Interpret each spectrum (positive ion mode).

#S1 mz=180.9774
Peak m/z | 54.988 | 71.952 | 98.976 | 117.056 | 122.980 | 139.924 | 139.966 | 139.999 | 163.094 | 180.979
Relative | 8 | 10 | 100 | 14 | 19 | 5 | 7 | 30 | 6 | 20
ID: Reads as inorganic or metal-containing ion. Retention time: 11.1 min.

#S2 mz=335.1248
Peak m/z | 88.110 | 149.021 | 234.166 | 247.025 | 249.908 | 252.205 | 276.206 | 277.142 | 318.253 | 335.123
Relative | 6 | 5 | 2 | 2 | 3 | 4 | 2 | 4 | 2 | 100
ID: Tentative composition C19H20NaO4+. This ion alone may not settle the call. Retention time: 11.4 min.

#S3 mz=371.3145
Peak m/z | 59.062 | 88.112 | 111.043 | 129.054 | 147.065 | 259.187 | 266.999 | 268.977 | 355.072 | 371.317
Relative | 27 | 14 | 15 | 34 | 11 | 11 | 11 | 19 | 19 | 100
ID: Ion formula C22H43O4+; adduct and structure open. A better scan would help confirm this. Retention time: 11.8 min.

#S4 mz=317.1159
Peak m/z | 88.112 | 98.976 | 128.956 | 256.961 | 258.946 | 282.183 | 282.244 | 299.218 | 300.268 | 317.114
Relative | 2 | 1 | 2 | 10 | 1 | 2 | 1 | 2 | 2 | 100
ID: By mass alone: 88.112 C5H14N+. Retention time: 11.1 min.

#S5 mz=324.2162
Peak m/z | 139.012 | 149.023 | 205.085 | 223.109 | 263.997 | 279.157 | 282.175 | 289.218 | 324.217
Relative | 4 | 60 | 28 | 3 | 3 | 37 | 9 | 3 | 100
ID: Ion formula C18H30NO4+; adduct and structure open. A better scan would help confirm this. Retention time: 11.2 min.
Peak formulas, by exact mass: m/z 324.217 precursor | m/z 279.157 C16H23O4+ (C2H7N lost) | m/z 149.023 C8H5O3+

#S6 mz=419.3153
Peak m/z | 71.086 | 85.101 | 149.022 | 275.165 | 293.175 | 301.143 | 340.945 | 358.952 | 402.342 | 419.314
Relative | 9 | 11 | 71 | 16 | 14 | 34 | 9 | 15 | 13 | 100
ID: Ion C26H43O4+, likely [M+H]+ of C26H42O4; structure open. Retention time: 11.9 min.

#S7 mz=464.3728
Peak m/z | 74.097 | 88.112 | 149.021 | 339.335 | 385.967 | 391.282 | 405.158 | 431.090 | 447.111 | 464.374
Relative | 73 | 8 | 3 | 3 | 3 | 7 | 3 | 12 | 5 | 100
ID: Tentative composition C28H50NO4+. A better scan would help confirm this. Retention time: 11.1 min.

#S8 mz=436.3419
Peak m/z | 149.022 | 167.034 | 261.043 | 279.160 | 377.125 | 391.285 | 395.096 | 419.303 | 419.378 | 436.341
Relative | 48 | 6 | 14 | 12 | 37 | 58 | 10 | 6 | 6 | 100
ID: Ion formula C26H46NO4+; adduct and structure open. A better scan would help confirm this. Retention time: 11.1 min.

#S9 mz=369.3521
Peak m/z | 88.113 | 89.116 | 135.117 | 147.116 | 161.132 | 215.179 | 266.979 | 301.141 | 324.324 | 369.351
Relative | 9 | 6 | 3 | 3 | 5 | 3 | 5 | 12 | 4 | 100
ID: Ion formula C27H45+; adduct and structure open. Retention time: 12.5 min.

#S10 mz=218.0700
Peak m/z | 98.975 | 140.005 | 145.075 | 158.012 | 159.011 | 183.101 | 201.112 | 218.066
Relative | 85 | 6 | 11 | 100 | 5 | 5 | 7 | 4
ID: Reads as calcium adduct ion (CaC7H16NO4+). Retention time: 11.4 min.

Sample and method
Organism or sample type: Homo sapiens
Study design: Huh-7 (HuH-7 Lok) hepatoma cells with stable overexpression or shRNA knockdown of NAFLD-associated genes (GCKR, PPP1R3B, TM6SF2) were lipid-starved and loaded with oleic acid. Untargeted lipidomics compares each modified line with its vector or non-targeting control.
Sample: method: positive mode QTOF lipidomics; time: 24 h; medium: delipidated serum DMEM; treatment: oleic acid 200 uM; strain: HuH-7 Lok; material: cultured hepatoma cells; genotype: empty vector control
Study: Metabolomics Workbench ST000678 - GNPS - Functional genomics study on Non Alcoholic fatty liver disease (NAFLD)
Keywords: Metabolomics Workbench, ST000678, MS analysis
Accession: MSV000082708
